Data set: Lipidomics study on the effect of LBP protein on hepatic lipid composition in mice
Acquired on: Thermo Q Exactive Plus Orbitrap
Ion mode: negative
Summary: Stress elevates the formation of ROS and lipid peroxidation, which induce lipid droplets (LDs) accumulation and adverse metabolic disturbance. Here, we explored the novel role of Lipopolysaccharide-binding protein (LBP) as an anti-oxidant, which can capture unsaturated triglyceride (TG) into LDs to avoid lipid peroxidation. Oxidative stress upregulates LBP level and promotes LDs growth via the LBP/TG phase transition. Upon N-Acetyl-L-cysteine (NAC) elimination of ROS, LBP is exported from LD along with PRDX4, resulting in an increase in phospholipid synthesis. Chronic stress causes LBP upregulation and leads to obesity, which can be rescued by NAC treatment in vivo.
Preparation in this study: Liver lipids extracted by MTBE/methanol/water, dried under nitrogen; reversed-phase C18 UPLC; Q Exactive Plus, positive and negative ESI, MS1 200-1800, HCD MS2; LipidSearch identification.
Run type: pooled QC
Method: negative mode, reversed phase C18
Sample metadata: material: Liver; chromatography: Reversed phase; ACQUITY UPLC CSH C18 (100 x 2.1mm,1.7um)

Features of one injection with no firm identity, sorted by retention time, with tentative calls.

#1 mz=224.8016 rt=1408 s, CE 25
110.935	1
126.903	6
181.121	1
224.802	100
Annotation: Likely inorganic or metal-containing ion. Estimated probability 0.80.

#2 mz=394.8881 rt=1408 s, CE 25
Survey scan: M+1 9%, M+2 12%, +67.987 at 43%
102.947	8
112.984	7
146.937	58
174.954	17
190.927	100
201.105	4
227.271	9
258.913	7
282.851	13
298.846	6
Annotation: Likely inorganic or metal-containing ion. Estimated probability 0.80.

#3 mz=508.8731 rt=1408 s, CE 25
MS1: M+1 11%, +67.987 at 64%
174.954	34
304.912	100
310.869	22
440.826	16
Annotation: Likely inorganic or metal-containing ion. Estimated probability 0.80.
